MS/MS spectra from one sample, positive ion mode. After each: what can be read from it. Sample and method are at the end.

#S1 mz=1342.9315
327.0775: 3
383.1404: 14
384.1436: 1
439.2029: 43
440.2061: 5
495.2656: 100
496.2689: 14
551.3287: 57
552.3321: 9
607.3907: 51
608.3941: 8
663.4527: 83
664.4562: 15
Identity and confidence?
Tentative composition C84H130NO8P2+. This ion alone may not settle the call. Much of the strong signal is not assigned to this ion. tR 673 s.

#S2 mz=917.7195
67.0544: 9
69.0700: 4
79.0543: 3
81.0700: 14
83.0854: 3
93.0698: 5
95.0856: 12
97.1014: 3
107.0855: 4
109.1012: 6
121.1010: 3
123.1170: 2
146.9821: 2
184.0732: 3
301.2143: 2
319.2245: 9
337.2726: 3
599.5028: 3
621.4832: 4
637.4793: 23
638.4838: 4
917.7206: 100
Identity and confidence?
Tentative composition C57H98NaO7+. tR 725 s.
Peak assignments: 67.0544 C5H7+; 69.0700 C5H9+; 79.0543 C6H7+; 81.0700 C6H9+; 83.0854 C6H11+; 93.0698 C7H9+; 95.0856 C7H11+; 97.1014 C7H13+; 107.0855 C8H11+; 109.1012 C8H13+; 123.1170 C9H15+; 184.0732 C9H12O4+•; 301.2143 C18H30NaO2+; 319.2245 C18H32NaO3+; 337.2726 C19H38NaO3+; 637.4793 C39H66NaO5+; 917.7206 precursor

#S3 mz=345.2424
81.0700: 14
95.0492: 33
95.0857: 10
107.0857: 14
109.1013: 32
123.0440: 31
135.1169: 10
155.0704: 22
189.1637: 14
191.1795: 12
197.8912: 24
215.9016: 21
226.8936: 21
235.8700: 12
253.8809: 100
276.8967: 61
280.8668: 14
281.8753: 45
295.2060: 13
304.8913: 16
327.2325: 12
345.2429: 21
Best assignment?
The ion is C22H33O3+. Much of the strong signal is not assigned to this ion. tR 743 s.

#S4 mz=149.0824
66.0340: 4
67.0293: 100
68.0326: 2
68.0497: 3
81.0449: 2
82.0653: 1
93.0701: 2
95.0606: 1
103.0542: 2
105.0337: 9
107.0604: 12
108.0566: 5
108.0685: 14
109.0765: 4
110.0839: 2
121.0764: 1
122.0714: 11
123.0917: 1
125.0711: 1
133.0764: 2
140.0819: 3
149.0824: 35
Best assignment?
Ion C7H9N4+, likely [M+H]+ of C7H8N4; structure open. Confidence 0.80. tR 687 s.
Peak assignments: 66.0340 C4H4N+ loss of C3H5N3; 67.0293 C3H3N2+ loss of C4H6N2; 107.0604 C6H7N2+ loss of CH2N2; 108.0566 C5H6N3+ loss of C2H3N; 108.0685 C6H8N2+•; 109.0765 C6H9N2+ loss of CN2; 122.0714 C6H8N3+ loss of HCN; 149.0824 precursor
Chance of each structure for C7H8N4 [M+H]+: 0.18 (4,6-Dimethylpyrimidin-2-yl)cyanamide, Cc1cc(C)nc(NC#N)n1; 0.10 (2,6-dimethylpyrimidin-4-yl)cyanamide, Cc1cc(NC#N)nc(C)n1; 0.06 5,7-dimethyl-[1,2,4]triazolo[1,5-a]pyrimidine, Cc1cc(C)n2ncnc2n1; 0.66 other

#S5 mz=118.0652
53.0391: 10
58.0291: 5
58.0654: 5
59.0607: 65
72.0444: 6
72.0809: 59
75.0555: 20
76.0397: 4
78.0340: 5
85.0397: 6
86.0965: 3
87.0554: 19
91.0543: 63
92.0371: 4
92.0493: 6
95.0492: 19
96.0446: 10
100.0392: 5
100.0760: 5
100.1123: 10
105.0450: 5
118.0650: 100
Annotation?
Tentative composition C8H8N+. tR 712 s.

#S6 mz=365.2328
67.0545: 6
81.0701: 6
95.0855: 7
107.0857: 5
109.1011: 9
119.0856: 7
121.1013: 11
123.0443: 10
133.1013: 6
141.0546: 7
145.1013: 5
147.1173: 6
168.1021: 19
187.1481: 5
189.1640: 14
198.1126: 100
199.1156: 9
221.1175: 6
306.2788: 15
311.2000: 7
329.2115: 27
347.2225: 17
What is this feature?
Ion C21H33O5+, likely [M+H]+ of C21H32O5; structure open. Much of the strong signal is not assigned to this ion. tR 714 s.

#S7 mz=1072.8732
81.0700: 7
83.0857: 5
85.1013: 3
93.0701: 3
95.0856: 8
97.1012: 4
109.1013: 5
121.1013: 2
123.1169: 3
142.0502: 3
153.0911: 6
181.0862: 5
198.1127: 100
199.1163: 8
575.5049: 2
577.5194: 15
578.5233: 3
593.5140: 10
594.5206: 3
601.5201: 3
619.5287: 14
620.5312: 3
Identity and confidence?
By mass alone: 109.1013 C8H13+, 95.0856 C7H11+, 81.0700 C6H9+. No confident formula. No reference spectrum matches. tR 698 s.

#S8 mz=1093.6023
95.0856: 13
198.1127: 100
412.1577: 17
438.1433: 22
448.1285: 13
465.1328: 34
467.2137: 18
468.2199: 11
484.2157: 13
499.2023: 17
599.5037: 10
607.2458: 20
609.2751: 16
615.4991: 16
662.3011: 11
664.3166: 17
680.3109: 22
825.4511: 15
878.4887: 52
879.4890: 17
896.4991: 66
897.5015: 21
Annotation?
By mass alone: 95.0856 C7H11+. No confident formula. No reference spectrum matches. tR 696 s.

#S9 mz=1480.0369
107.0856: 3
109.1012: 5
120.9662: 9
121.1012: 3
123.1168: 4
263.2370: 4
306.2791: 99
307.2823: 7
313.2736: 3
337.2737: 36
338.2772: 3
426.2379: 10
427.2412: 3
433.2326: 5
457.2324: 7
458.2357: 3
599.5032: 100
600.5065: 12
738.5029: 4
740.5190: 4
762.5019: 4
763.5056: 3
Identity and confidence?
The ion is C82H149N2O16P2+. This ion alone may not settle the call. Confidence 0.95. tR 723 s.
Peak assignments: 109.1012 C8H13+; 263.2370 C18H31O+; 306.2791 C20H36NO+; 337.2737 C21H37O3+

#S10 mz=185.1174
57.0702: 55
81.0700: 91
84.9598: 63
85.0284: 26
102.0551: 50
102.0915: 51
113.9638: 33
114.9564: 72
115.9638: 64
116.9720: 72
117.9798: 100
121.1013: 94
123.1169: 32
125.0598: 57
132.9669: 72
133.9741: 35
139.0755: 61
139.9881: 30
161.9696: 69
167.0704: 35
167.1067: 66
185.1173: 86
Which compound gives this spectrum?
Ion C10H17O3+, likely [M+H]+ of C10H16O3; structure open. Much of the strong signal is not assigned to this ion. tR 745 s.

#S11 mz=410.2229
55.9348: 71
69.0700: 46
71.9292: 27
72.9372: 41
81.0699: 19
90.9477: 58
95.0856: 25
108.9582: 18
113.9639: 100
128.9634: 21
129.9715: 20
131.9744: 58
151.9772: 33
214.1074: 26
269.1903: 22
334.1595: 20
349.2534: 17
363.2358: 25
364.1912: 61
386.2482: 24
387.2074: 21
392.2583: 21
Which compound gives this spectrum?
By mass alone: 95.0856 C7H11+, 81.0699 C6H9+, 69.0700 C5H9+. No confident formula. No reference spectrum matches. tR 749 s.

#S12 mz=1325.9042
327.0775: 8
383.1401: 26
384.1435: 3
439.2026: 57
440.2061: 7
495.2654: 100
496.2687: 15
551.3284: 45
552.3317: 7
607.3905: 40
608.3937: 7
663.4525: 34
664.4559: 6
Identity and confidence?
Likely Tris(2,4-di-tert-butylphenyl)phosphate, CC(C)(C)c1ccc(OP(=O)(Oc2ccc(C(C)(C)C)cc2C(C)(C)C)Oc2ccc(C(C)(C)C)cc2C(C)(C)C)c(C(C)(C)C)c1 (C42H63O4P, [2M+H]+). Class: Organic phosphoric acids and derivatives. This ion alone may not settle the call. Confidence 0.73. tR 672 s.
Peak assignments: 327.0775 C18H16O4P+; 383.1401 C22H24O4P+

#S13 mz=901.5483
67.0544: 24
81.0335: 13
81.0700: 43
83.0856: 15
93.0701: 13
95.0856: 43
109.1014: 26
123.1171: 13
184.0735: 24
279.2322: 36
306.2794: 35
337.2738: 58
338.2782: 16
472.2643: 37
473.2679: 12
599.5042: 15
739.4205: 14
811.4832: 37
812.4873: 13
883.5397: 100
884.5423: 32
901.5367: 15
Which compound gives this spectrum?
Precursor loses H2O to 883.5397. By mass alone: 123.1171 C9H15+, 109.1014 C8H13+, 95.0856 C7H11+, 93.0701 C7H9+, 83.0856 C6H11+, 81.0700 C6H9+, 81.0335 C5H5O+, 67.0544 C5H7+. No confident formula. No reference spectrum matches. tR 723 s.

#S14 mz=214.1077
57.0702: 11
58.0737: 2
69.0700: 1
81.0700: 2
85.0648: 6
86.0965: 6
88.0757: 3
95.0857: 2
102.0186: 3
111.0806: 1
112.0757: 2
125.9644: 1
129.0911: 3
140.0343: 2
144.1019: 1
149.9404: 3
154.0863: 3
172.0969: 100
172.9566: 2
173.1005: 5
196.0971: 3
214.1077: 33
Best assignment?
Ion C10H16NO4+, likely [M+H]+ of C10H15NO4; structure open. Confidence 0.72. tR 727 s.
Peak assignments: 57.0702 C4H9+ loss of C6H7NO4; 85.0648 C5H9O+ loss of C5H7NO3; 86.0965 C5H12N+ loss of C5H4O4; 172.0969 C8H14NO3+ loss of C2H2O; 214.1077 precursor

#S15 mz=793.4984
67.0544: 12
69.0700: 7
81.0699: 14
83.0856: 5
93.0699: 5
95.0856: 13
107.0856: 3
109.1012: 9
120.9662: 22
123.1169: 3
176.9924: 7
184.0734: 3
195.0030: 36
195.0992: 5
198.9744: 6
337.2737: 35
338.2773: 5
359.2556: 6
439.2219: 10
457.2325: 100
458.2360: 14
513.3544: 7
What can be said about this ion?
By mass alone: 109.1012 C8H13+, 95.0856 C7H11+, 83.0856 C6H11+, 81.0699 C6H9+, 69.0700 C5H9+, 67.0544 C5H7+. No confident formula. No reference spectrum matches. tR 724 s.

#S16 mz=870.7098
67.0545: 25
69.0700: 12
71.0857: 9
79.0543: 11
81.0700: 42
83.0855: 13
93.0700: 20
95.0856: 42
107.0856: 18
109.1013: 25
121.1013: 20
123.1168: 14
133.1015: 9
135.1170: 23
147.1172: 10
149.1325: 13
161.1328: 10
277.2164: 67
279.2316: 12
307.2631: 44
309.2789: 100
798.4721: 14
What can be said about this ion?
By mass alone: 161.1328 C12H17+, 149.1325 C11H17+, 147.1172 C11H15+, 135.1170 C10H15+, 133.1015 C10H13+, 123.1168 C9H15+, 109.1013 C8H13+, 107.0856 C8H11+, 95.0856 C7H11+, 93.0700 C7H9+, 83.0855 C6H11+, 81.0700 C6H9+, 79.0543 C6H7+, 71.0857 C5H11+, 69.0700 C5H9+, 67.0545 C5H7+. No confident formula. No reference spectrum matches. tR 700 s.

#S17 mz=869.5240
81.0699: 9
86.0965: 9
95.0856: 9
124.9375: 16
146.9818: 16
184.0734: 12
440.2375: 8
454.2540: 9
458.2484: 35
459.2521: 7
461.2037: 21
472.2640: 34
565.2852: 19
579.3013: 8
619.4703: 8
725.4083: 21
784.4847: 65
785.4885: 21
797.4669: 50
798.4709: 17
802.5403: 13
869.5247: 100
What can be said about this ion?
By mass alone: 95.0856 C7H11+, 86.0965 C5H12N+, 81.0699 C6H9+. No confident formula. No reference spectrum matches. tR 724 s.

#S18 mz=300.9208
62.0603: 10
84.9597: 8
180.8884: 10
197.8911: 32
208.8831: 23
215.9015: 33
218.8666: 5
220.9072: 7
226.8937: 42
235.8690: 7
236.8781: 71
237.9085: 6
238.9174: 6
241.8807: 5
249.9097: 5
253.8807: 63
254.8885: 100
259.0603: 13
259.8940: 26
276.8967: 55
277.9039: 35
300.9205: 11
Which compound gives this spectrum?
Likely inorganic or metal-containing ion. Confidence 0.80. tR 739 s.

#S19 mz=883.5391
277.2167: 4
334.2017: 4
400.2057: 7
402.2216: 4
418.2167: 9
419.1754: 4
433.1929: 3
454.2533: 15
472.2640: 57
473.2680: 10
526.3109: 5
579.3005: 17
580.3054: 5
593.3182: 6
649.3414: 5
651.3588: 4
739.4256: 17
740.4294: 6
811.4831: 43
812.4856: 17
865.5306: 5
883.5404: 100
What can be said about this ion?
No confident formula. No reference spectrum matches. tR 681 s.

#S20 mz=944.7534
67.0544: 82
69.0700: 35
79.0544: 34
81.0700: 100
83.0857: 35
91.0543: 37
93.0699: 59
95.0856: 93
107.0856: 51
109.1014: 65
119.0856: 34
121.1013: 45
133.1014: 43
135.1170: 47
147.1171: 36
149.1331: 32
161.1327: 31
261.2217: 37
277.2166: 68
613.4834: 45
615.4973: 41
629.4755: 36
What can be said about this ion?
By mass alone: 161.1327 C12H17+, 149.1331 C11H17+, 147.1171 C11H15+, 135.1170 C10H15+, 133.1014 C10H13+, 119.0856 C9H11+, 109.1014 C8H13+, 107.0856 C8H11+, 95.0856 C7H11+, 93.0699 C7H9+, 91.0543 C7H7+, 83.0857 C6H11+, 81.0700 C6H9+, 79.0544 C6H7+, 69.0700 C5H9+, 67.0544 C5H7+. Often a marker: 91.0543 (benzyl or tropylium); isomers are possible. No confident formula. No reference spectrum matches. tR 684 s.

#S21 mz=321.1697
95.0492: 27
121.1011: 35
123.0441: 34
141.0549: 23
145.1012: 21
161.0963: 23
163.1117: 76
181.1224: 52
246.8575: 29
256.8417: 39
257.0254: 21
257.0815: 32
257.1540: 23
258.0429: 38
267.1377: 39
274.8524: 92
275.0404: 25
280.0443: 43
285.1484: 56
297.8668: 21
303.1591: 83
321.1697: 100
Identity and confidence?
Ion C18H25O5+, likely [M+H]+ of C18H24O5; structure open. Confidence 0.77. tR 747 s.
Peak assignments: 95.0492 C6H7O+; 123.0441 C7H7O2+ loss of C11H18O3; 141.0549 C7H9O3+ loss of C11H16O2; 145.1012 C11H13+ loss of C7H12O5; 161.0963 C11H13O+ loss of C7H12O4; 163.1117 C11H15O+ loss of C7H10O4; 181.1224 C11H17O2+ loss of C7H8O3; 257.1540 C17H21O2+ loss of CH2O2 + H2O; 267.1377 C18H19O2+ loss of 3 H2O; 285.1484 C18H21O3+ loss of 2 H2O; 303.1591 C18H23O4+ loss of H2O; 321.1697 precursor

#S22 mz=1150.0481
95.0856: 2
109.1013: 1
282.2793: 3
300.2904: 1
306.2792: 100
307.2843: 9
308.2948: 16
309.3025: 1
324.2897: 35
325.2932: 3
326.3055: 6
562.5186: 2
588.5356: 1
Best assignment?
Tentatively the lipid Cer 36:2;O2 (C36H69NO3, [2M+Na]+). This ion alone may not settle the call. Confidence 0.51. tR 679 s.
Peak assignments: 306.2792 C20H36NO+; 308.2948 C20H38NO+; 324.2897 C20H38NO2+; 326.3055 C20H40NO2+

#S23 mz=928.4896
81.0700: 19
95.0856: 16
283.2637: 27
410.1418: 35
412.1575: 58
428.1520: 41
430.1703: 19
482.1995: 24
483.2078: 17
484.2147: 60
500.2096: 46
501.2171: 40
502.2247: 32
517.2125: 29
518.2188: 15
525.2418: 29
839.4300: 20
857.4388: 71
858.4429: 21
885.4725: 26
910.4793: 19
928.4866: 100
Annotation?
Tentative composition C46H74NO18+. This scan alone may not settle the call. Confidence 0.72. tR 694 s.
Peak assignments: 81.0700 C6H9+; 95.0856 C7H11+; 283.2637 C18H35O2+; 410.1418 C16H26O12+•; 430.1703 C19H28NO10+; 482.1995 C20H34O13+•; 483.2078 C20H35O13+; 501.2171 C20H37O14+; 517.2125 C20H37O15+; 525.2418 C22H39NO13+•; 839.4300 C42H65NO16+•; 857.4388 C42H67NO17+•; 885.4725 C44H71NO17+•; 910.4793 C46H72NO17+ loss of H2O; 928.4866 precursor

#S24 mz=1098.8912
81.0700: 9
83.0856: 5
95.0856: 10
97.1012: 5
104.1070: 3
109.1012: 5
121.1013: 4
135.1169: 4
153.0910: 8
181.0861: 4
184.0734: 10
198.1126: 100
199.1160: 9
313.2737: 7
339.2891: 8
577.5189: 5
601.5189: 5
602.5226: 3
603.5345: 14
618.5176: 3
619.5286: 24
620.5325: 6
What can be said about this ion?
By mass alone: 109.1012 C8H13+, 95.0856 C7H11+, 83.0856 C6H11+, 81.0700 C6H9+. No confident formula. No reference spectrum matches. tR 722 s.

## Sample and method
Source: Alternaria
Acquired on: Q Exactive
Extract: ethyl acetate
Time: 3 weeks
Material: fungal culture extract
Method: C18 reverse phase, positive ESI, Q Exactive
Project: Chemical and Genetic Fungal Diversity
Tags: LCMS, ALTERNARIA
